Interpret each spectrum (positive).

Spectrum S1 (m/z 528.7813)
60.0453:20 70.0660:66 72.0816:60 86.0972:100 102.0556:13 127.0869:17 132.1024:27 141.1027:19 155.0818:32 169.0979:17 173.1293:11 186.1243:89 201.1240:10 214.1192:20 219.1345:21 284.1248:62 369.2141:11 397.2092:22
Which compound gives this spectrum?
Small ions: 173.1293 C8H17N2O2+, 169.0979 C8H13N2O2+, 155.0818 C7H11N2O2+, 141.1027 C7H13N2O+, 132.1024 C6H14NO2+, 127.0869 C6H11N2O+, 102.0556 C4H8NO2+, 86.0972 C5H12N+. Possible markers: 86.0972 (leucine or isoleucine immonium). No formula scored well. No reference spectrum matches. Retention 599 s.

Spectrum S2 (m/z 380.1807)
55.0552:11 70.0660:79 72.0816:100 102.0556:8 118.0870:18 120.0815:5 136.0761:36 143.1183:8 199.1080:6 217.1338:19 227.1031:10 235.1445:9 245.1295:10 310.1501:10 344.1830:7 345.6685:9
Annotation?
Small ions: 143.1183 C7H15N2O+, 136.0761 C8H10NO+, 120.0815 C8H10N+, 118.0870 C5H12NO2+, 102.0556 C4H8NO2+. Possible markers: 136.0761 (tyrosine immonium). No formula scored well. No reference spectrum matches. Retention 595 s.

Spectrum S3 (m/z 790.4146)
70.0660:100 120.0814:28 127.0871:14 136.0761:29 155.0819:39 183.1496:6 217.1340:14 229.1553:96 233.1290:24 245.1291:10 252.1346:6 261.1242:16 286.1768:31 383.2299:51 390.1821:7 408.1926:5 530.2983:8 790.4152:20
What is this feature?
Likely CCC(C)C(NC(=O)C1CCCN1C(=O)CNC(=O)C1CCCN1C(=O)C(Cc1ccccc1)NC(=O)C1CCCN1C(=O)C(N)Cc1ccc(O)cc1)C(=O)O or a close isomer (C41H55N7O9, [M+H]+). Retention 601 s.
Structure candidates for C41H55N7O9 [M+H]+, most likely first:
CCC(C)C(NC(=O)C1CCCN1C(=O)CNC(=O)C1CCCN1C(=O)C(Cc1ccccc1)NC(=O)C1CCCN1C(=O)C(N)Cc1ccc(O)cc1)C(=O)O, p=72%
something else, p=28%
Peaks:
70.0660 C4H8N+
120.0814 C8H10N+
127.0871 C6H11N2O+
136.0761 C8H10NO+
155.0819 C7H11N2O2+
183.1496 C10H19N2O+
217.1340 C13H17N2O+
229.1553 C11H21N2O3+
233.1290 C13H17N2O2+
245.1291 C14H17N2O2+
252.1346 C12H18N3O3+
261.1242 C14H17N2O3+
286.1768 C13H24N3O4+
390.1821 C23H24N3O3+
408.1926 C23H26N3O4+
530.2983 C27H40N5O6+
790.4152 precursor

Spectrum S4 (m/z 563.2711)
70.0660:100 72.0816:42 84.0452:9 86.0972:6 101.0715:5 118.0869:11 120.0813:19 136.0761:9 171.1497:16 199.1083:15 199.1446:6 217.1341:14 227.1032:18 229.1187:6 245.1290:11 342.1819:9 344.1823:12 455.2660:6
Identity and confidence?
C30H36N5O6+; most likely C30H35N5O6 as [M+H]+. No structure assigned. The selected precursor is its M+1 isotope peak. Retention 600 s.

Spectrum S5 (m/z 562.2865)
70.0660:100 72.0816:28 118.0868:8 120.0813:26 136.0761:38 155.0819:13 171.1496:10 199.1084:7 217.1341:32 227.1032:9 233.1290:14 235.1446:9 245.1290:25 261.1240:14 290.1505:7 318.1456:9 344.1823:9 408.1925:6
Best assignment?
Small ions: 171.1496 C9H19N2O+, 155.0819 C7H11N2O2+, 136.0761 C8H10NO+, 120.0813 C8H10N+, 118.0868 C5H12NO2+. Possible markers: 136.0761 (tyrosine immonium), 120.0813 (phenylalanine immonium). No formula scored well. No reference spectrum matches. Retention 598 s.

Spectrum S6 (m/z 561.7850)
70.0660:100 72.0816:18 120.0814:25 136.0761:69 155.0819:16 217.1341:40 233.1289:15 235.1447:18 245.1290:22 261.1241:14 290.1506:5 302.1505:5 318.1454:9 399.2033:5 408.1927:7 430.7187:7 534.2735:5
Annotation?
Small ions: 155.0819 C7H11N2O2+, 136.0761 C8H10NO+, 120.0814 C8H10N+. Possible markers: 136.0761 (tyrosine immonium), 120.0814 (phenylalanine immonium). No formula scored well. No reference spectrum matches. Retention 597 s.

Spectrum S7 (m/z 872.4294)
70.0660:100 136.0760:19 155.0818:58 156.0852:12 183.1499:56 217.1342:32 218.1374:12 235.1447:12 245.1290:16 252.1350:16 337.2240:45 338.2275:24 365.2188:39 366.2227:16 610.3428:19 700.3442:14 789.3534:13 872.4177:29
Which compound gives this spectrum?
Small ions: 155.0818 C7H11N2O2+, 136.0760 C8H10NO+. Possible markers: 136.0760 (tyrosine immonium). No formula scored well. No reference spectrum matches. Retention 594 s.

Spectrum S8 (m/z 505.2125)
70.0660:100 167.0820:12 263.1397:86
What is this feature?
Best ion formula, uncertain: C24H33N4O6S+. Retention 599 s.
Peaks:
70.0660 C4H8N+
167.0820 C8H11N2O2+
263.1397 C14H19N2O3+

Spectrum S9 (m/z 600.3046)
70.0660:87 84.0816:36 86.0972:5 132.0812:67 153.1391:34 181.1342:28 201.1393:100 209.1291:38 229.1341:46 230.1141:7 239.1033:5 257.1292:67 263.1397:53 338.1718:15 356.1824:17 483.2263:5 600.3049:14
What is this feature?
C30H42N5O8+; most likely C30H41N5O8 as [M+H]+. No structure assigned. Retention 600 s.
Peaks:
70.0660 C4H8N+
84.0816 C5H10N+
86.0972 C5H12N+
132.0812 C9H10N+
153.1391 C9H17N2+
181.1342 C10H17N2O+
201.1393 C13H17N2+
209.1291 C11H17N2O2+
229.1341 C14H17N2O+
230.1141 C9H16N3O4+
239.1033 C11H15N2O4+
257.1292 C15H17N2O2+
263.1397 C14H19N2O3+
338.1718 C16H24N3O5+
356.1824 C16H26N3O6+
483.2263 C25H31N4O6+
600.3049 precursor

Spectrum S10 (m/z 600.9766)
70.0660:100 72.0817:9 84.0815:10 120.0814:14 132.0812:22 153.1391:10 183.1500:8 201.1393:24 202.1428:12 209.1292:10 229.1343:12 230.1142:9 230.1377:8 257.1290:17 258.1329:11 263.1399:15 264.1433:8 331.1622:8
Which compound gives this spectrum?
Small ions: 153.1391 C9H17N2+, 132.0812 C9H10N+, 120.0814 C8H10N+, 84.0815 C5H10N+. No formula scored well. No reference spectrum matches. Retention 600 s.

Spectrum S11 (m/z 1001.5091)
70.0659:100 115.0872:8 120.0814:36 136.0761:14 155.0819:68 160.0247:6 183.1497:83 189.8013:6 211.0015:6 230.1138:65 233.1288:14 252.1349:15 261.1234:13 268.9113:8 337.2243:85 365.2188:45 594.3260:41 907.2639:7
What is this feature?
[M+H]+ of C50H68N10O12; a weak lead is CCC(C)C(NC(=O)C1CCCN1C(=O)CNC(=O)C1CCCN1C(=O)C(Cc1ccccc1)NC(=O)C1CCCN1C(=O)C(N)Cc1ccc(O)cc1)C(=O)N1CCCC1C(=O)NC(CC(N)=O)C(=O)O or something close to it. Retention 602 s.
Peaks:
70.0659 C4H8N+
115.0872 C5H11N2O+
120.0814 C8H10N+
136.0761 C8H10NO+
155.0819 C7H11N2O2+
160.0247 C5H6NO5+
183.1497 C10H19N2O+
230.1138 C9H16N3O4+
233.1288 C13H17N2O2+
252.1349 C12H18N3O3+
261.1234 C14H17N2O3+

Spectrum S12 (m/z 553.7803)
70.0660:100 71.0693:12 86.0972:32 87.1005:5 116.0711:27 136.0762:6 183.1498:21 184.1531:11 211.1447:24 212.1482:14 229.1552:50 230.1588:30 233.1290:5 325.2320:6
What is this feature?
Small ions: 136.0762 C8H10NO+, 116.0711 C5H10NO2+, 86.0972 C5H12N+. Possible markers: 86.0972 (leucine or isoleucine immonium). No formula scored well. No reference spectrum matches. Retention 602 s.

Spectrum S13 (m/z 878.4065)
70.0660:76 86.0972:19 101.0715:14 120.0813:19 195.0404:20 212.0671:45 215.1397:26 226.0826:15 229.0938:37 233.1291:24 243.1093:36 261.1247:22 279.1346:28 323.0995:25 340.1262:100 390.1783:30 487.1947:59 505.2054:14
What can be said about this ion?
Best ion formula, uncertain: C42H61KN7O11+. Another ion of the same compound would help confirm this. Retention 601 s.
Peaks:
70.0660 C4H8N+
86.0972 C5H12N+
101.0715 C4H9N2O+
120.0813 C8H10N+
229.0938 C8H13N4O4+
233.1291 C13H17N2O2+
261.1247 C14H17N2O3+
323.0995 C13H15N4O6+
340.1262 C13H18N5O6+

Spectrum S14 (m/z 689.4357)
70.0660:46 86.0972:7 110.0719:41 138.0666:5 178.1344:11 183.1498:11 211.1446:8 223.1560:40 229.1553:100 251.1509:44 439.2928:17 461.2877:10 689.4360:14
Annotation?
[M+H]+ of C34H56N8O7; a weak lead is CC(C)CC(NC(=O)C1CCCN1C(=O)C(CC(C)C)NC(=O)C1CCCN1C(=O)C(CC(C)C)NC(=O)C(N)Cc1cnc[nH]1)C(=O)O or something close to it. Retention 598 s.
Structure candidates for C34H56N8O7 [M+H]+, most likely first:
CC(C)CC(NC(=O)C1CCCN1C(=O)C(CC(C)C)NC(=O)C1CCCN1C(=O)C(CC(C)C)NC(=O)C(N)Cc1cnc[nH]1)C(=O)O, p=31%
CC(C)CC(N)C(=O)NC(Cc1cnc[nH]1)C(=O)NC(CC(C)C)C(=O)N1CCCC1C(=O)NC(CC(C)C)C(=O)N1CCCC1C(=O)O, p=4%
something else, p=65%
Peaks:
70.0660 C4H8N+
86.0972 C5H12N+
110.0719 C5H8N3+
138.0666 C6H8N3O+
178.1344 C10H16N3+
183.1498 C10H19N2O+
211.1446 C11H19N2O2+
223.1560 C11H19N4O+
229.1553 C11H21N2O3+
251.1509 C12H19N4O2+
439.2928 C22H39N4O5+
461.2877 C23H37N6O4+
689.4360 precursor

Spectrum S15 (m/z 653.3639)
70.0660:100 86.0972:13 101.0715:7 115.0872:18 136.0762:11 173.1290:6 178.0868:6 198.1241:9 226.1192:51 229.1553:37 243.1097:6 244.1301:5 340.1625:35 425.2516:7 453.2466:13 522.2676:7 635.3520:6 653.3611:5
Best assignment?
C29H49N8O9+; most likely C29H48N8O9 as [M+H]+. No structure assigned. Retention 598 s.
Peaks:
70.0660 C4H8N+
86.0972 C5H12N+
101.0715 C4H9N2O+
115.0872 C5H11N2O+
136.0762 C8H10NO+
173.1290 C8H17N2O2+
178.0868 C10H12NO2+
198.1241 C9H16N3O2+
226.1192 C10H16N3O3+
229.1553 C11H21N2O3+
243.1097 C9H15N4O4+
244.1301 C10H18N3O4+
340.1625 C14H22N5O5+
453.2466 C20H33N6O6+
522.2676 C23H36N7O7+
635.3520 C29H47N8O8+ (loss of H2O)
653.3611 precursor

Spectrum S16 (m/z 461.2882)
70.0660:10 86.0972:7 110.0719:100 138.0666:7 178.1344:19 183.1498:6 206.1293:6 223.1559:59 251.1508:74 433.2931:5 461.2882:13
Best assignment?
Small ions: 138.0666 C6H8N3O+, 110.0719 C5H8N3+, 86.0972 C5H12N+. Possible markers: 110.0719 (histidine immonium). Ranked ion formulas (unconfirmed): C23H37N6O4+ (score 0.16, explains 93%). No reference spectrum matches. Retention 592 s.

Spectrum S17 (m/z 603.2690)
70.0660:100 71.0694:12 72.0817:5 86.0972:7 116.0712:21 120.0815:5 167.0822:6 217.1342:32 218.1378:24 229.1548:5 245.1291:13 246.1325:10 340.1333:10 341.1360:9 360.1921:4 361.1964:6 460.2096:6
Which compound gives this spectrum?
Best ion formula, uncertain: C29H40N5O7S+. The selected precursor is its M+1 isotope peak. Retention 594 s.

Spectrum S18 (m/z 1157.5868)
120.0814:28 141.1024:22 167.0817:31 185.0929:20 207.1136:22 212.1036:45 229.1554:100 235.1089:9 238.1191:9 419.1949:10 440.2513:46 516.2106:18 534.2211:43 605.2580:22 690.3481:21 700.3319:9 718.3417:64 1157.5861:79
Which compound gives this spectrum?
Best ion formula, uncertain: C53H81N12O17+. Retention 595 s.
Peaks:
120.0814 C8H10N+
141.1024 C7H13N2O+
167.0817 C8H11N2O2+
185.0929 C8H13N2O3+
207.1136 C11H15N2O2+
212.1036 C9H14N3O3+
229.1554 C11H21N2O3+
235.1089 C12H15N2O3+
238.1191 C11H16N3O3+
1157.5861 precursor

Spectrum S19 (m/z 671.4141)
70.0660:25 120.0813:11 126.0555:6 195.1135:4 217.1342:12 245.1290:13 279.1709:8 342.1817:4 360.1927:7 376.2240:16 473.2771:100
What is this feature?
[M+H]+ of C35H54N6O7; a weak lead is CC(C)CC(NC(=O)C(Cc1ccccc1)NC(=O)C1CCCN1C(=O)C1CCCN1C(=O)C(NC(=O)C(N)C(C)C)C(C)C)C(=O)O or something close to it. Likely class: Polypeptides. Retention 596 s.
Structure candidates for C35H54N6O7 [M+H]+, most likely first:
CC(C)CC(NC(=O)C(Cc1ccccc1)NC(=O)C1CCCN1C(=O)C1CCCN1C(=O)C(NC(=O)C(N)C(C)C)C(C)C)C(=O)O, p=61%
CCC(C)C(NC(=O)C(Cc1ccccc1)NC(=O)C1CCCN1C(=O)C1CCCN1C(=O)C(NC(=O)C(N)C(C)C)C(C)C)C(=O)O (in silico), p=4%
something else, p=35%
Peaks:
70.0660 C4H8N+
120.0813 C8H10N+
126.0555 C6H8NO2+
195.1135 C10H15N2O2+
217.1342 C13H17N2O+
245.1290 C14H17N2O2+
279.1709 C15H23N2O3+
342.1817 C19H24N3O3+
360.1927 C19H26N3O4+
376.2240 C20H30N3O4+
473.2771 C25H37N4O5+

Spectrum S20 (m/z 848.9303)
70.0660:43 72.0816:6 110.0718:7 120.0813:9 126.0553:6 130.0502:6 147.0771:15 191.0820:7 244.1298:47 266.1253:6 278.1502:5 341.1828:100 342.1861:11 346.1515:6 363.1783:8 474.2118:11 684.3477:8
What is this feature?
Small ions: 147.0771 C5H11N2O3+, 130.0502 C5H8NO3+, 126.0553 C6H8NO2+, 120.0813 C8H10N+, 110.0718 C5H8N3+. No formula scored well. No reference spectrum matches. Retention 602 s.

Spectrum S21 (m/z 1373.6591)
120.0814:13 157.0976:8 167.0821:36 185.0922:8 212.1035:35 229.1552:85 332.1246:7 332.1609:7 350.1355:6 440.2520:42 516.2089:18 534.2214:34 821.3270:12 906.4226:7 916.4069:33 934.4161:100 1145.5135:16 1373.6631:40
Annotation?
Small ions: 167.0821 C8H11N2O2+, 157.0976 C7H13N2O2+, 120.0814 C8H10N+. No formula scored well. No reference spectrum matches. Retention 597 s.

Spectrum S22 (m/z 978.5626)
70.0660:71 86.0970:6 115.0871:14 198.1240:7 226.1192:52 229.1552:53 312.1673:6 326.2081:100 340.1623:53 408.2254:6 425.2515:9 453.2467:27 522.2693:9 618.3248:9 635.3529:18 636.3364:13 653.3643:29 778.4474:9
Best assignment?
C45H76N11O13+; most likely C45H75N11O13 as [M+H]+. No structure assigned. Retention 596 s.
Peaks:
70.0660 C4H8N+
86.0970 C5H12N+
115.0871 C5H11N2O+
198.1240 C9H16N3O2+
226.1192 C10H16N3O3+
229.1552 C11H21N2O3+
326.2081 C16H28N3O4+
618.3248 C28H48N3O12+
778.4474 C36H60N9O10+

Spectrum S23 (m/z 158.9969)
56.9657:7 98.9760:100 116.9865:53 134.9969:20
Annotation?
Likely inorganic or metal-containing ion. Retention 594 s.

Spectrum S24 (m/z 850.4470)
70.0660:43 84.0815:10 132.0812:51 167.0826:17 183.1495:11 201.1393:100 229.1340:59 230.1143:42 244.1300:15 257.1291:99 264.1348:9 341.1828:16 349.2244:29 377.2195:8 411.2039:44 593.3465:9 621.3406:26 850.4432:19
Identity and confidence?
Best ion formula, uncertain: C42H60N9O10+. Retention 603 s.
Peaks:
70.0660 C4H8N+
84.0815 C5H10N+
132.0812 C9H10N+
167.0826 C8H11N2O2+
183.1495 C10H19N2O+
201.1393 C13H17N2+
229.1340 C14H17N2O+
230.1143 C9H16N3O4+
244.1300 C10H18N3O4+
257.1291 C15H17N2O2+
264.1348 C13H18N3O3+
377.2195 C19H29N4O4+
850.4432 precursor

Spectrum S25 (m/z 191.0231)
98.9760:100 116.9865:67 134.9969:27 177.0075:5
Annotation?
Reads as calcium adduct ion (CaC5H11O5+). Retention 596 s.

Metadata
Sample origin: Pseudomonas frederiksbergensis
Acquired on: Q Exactive
Study design: Soil bacterial isolates from a citizen-science antibiotic discovery project were grown and extracted for LC-MS/MS. The dataset was used to mine non-ribosomal peptides by matching spectra to genomes. Runs are one per strain plus blanks or controls, with no treatment groups.
Preparation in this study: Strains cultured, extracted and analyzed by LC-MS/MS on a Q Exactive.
Strain: OS210
Study: Tiny Earth JGI strains Batch 1
